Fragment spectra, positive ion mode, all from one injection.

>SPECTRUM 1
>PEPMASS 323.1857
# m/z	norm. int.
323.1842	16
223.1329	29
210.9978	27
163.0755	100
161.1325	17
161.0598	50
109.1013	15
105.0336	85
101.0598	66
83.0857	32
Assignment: Ion C18H27O5+, likely [M+H]+ of C18H26O5; structure open. Observed at 613 s.
Assigned peaks: 83.0857: C6H11+; 101.0598: C5H9O2+; 105.0336: C7H5O+; 109.1013: C8H13+; 161.0598: C10H9O2+ loss of C8H18O3; 161.1325: C12H17+ loss of C6H10O5; 163.0755: C10H11O2+ loss of C8H16O3; 223.1329: C13H19O3+ loss of C5H8O2; 323.1842: C18H27O5+ precursor

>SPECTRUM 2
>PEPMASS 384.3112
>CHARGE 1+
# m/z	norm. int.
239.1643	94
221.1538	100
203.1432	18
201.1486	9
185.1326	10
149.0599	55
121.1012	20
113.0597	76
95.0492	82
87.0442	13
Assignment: Ion formula probably C22H42NO4+. The call may need more than this one scan. Observed at 614 s.
Assigned peaks: 87.0442: C4H7O2+; 95.0492: C6H7O+; 113.0597: C6H9O2+; 121.1012: C9H13+; 149.0599: C9H9O2+; 185.1326: C14H17+ loss of C8H25NO4; 201.1486: C11H21O3+ loss of C11H21NO; 203.1432: C14H19O+ loss of C8H23NO3; 239.1643: C14H23O3+ loss of C8H19NO

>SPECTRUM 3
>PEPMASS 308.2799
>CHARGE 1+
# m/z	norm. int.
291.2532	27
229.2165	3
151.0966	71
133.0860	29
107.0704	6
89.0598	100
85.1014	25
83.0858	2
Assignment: Tentatively 2-[2-(2-decoxyethoxy)ethoxy]ethanol, CCCCCCCCCCOCCOCCOCCO or a related isomer (C16H34O4, [M+NH4]+). Likely class: Organooxygen compounds. Observed at 626 s.
Assigned peaks: 85.1014: C6H13+; 107.0704: C4H11O3+; 151.0966: C6H15O4+ loss of C10H23N; 291.2532: C16H35O4+ loss of NH3
Possible structures for C16H34O4 [M+NH4]+ (probability): 2-[2-(2-decoxyethoxy)ethoxy]ethanol, CCCCCCCCCCOCCOCCOCCO (0.56); 2-[2-[2-(8-methylnonoxy)ethoxy]ethoxy]ethanol, CC(C)CCCCCCCOCCOCCOCCO (0.11); other (0.33)

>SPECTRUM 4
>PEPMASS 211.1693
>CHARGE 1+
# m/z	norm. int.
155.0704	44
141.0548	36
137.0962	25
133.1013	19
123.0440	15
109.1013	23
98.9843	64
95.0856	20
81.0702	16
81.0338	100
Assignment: Ion C13H23O2+, likely [M+H]+ of C13H22O2; structure open. Observed at 620 s.
Assigned peaks: 81.0338: C5H5O+ loss of C8H18O; 81.0702: C6H9+ loss of C7H14O2; 95.0856: C7H11+ loss of C6H12O2; 109.1013: C8H13+ loss of C5H10O2; 133.1013: C10H13+ loss of C3H10O2; 137.0962: C9H13O+ loss of C4H10O

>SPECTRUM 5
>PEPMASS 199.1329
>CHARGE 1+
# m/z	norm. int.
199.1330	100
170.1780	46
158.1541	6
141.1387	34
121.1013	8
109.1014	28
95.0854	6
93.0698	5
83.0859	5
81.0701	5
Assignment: Ion formula C11H19O3+; adduct and structure open. Observed at 625 s.

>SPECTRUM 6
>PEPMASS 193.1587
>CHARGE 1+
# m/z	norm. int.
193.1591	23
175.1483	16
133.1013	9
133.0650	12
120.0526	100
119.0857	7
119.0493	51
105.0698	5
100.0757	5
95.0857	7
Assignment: Ion formula C13H21O+; adduct and structure open. Possibly formed in the source. Observed at 620 s.

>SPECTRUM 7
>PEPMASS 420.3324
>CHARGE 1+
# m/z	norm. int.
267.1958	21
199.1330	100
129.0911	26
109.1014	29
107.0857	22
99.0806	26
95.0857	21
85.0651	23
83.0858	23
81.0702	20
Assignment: Candidate ion formulas, none certain: C22H46NO6+, score 0.72. The first would be C22H42O6 as [M+NH4]+. Under C22H46NO6+: fragments: 199.1330 C11H19O3+, 129.0911 C7H13O2+, 109.1014 C8H13+, 107.0857 C8H11+, 99.0806 C6H11O+, 95.0857 C7H11+, 85.0651 C5H9O+, 83.0858 C6H11+, 81.0702 C6H9+. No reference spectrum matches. Observed at 624 s.

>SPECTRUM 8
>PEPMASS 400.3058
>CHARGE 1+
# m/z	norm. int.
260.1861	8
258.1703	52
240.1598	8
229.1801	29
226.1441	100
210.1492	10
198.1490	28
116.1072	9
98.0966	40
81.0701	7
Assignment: Ion formula probably C22H42NO5+. Observed at 623 s.
Assigned peaks: 81.0701: C6H9+; 98.0966: C6H12N+; 116.1072: C6H14NO+; 198.1490: C11H20NO2+; 210.1492: C12H20NO2+ loss of C10H22O3; 226.1441: C12H20NO3+ loss of C10H22O2; 229.1801: C13H25O3+ loss of C9H17NO2; 240.1598: C13H22NO3+ loss of C9H20O2; 258.1703: C13H24NO4+ loss of C9H18O; 260.1861: C13H26NO4+ loss of C9H16O

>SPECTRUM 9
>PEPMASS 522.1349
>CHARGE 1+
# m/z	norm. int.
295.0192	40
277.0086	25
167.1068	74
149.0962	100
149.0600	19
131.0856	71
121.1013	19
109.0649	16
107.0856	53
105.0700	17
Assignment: Low-mass fragments fit 149.0962 C10H13O+, 131.0856 C10H11+, 121.1013 C9H13+, 109.0649 C7H9O+, 107.0856 C8H11+, 105.0700 C8H9+. Candidate ion formulas, none certain: C18H30NNaO13P+, score 0.25. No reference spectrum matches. Observed at 627 s.

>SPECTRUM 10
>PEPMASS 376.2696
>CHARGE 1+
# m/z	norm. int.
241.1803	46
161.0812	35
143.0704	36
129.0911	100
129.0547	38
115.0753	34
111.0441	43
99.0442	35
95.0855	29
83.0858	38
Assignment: Ion C19H38NO6+, likely [M+NH4]+ of C19H34O6; structure open. Observed at 617 s.
Assigned peaks: 83.0858: C6H11+; 95.0855: C7H11+; 99.0442: C5H7O2+; 111.0441: C6H7O2+; 115.0753: C6H11O2+; 129.0547: C6H9O3+; 129.0911: C7H13O2+; 143.0704: C7H11O3+; 161.0812: C7H13O4+; 241.1803: C14H25O3+ loss of C5H13NO3

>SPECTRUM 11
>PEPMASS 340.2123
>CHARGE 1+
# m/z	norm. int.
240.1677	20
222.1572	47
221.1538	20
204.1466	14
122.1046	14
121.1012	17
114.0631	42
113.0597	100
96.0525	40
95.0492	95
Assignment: Ion C18H30NO5+, likely [M+NH4]+ of C18H26O5; structure open. A better scan would help confirm this. Observed at 613 s.
Assigned peaks: 95.0492: C6H7O+; 113.0597: C6H9O2+; 121.1012: C9H13+; 221.1538: C14H21O2+ loss of C4H9NO3

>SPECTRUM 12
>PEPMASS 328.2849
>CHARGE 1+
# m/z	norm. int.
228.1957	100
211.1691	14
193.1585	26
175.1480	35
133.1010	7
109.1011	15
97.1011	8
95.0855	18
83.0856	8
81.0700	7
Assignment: Ion formula C19H38NO3+; adduct and structure open. A better scan would help confirm this. Observed at 619 s.
Assigned peaks: 81.0700: C6H9+; 83.0856: C6H11+; 95.0855: C7H11+; 97.1011: C7H13+; 109.1011: C8H13+; 133.1010: C10H13+ loss of C9H25NO3; 175.1480: C13H19+ loss of C6H19NO3; 211.1691: C13H23O2+ loss of C6H15NO; 228.1957: C13H26NO2+ loss of C6H12O

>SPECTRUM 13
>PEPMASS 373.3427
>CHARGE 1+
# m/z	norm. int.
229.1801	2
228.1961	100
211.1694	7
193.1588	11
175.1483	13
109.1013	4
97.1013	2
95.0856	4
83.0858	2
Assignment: Candidate ion formulas, none certain: C21H45N2O3+, score 0.87. Under C21H45N2O3+: main product ions: 228.1961 C13H26NO2+, 193.1588 C13H21O+, 175.1483 C13H19+, 109.1013 C8H13+, 95.0856 C7H11+. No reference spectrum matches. Observed at 619 s.

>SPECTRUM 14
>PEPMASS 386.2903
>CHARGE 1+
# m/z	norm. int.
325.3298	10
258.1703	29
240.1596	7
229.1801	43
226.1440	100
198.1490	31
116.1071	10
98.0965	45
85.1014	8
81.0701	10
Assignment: Ion C21H40NO5+, likely [M+H]+ of C21H39NO5; structure open. Observed at 616 s.
Assigned peaks: 81.0701: C6H9+; 85.1014: C6H13+; 98.0965: C6H12N+; 116.1071: C6H14NO+; 198.1490: C11H20NO2+ loss of C10H20O3; 226.1440: C12H20NO3+ loss of C9H20O2; 229.1801: C13H25O3+ loss of C8H15NO2; 240.1596: C13H22NO3+ loss of C8H18O2; 258.1703: C13H24NO4+ loss of C8H16O

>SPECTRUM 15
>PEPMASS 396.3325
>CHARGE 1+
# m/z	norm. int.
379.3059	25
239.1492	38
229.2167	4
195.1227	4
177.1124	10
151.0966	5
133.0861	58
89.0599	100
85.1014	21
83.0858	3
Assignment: Tentatively 2-[2-[2-[2-(2-decoxyethoxy)ethoxy]ethoxy]ethoxy]ethanol, CCCCCCCCCCOCCOCCOCCOCCOCCO or a related isomer (C20H42O6, [M+NH4]+). Likely class: Organooxygen compounds. Observed at 626 s.
Assigned peaks: 85.1014: C6H13+; 89.0599: C4H9O2+; 133.0861: C6H13O3+; 151.0966: C6H15O4+; 177.1124: C8H17O4+; 239.1492: C10H23O6+ loss of C10H23N; 379.3059: C20H43O6+ loss of NH3
Possible structures for C20H42O6 [M+NH4]+ (probability): 2-[2-[2-[2-(2-decoxyethoxy)ethoxy]ethoxy]ethoxy]ethanol, CCCCCCCCCCOCCOCCOCCOCCOCCO (0.51); CCCCC(C)CCCCOCCOCCOCCOCCOCCO (0.06); CCCCCCC(C)CCOCCOCCOCCOCCOCCO (0.05); CC(C)CCCCCCCOCCOCCOCCOCCOCCO (0.04); CCCCCC(C)CCCOCCOCCOCCOCCOCCO (0.04); other (0.30)

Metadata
Source given for the study: environmental samples
Acquired on: Q Exactive
Study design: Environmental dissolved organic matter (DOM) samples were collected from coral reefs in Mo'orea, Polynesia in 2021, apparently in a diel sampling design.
Material: reef water dissolved organic matter
Setting: coral reef
Dataset: Moorea2021 Diel PearlJam Recharge
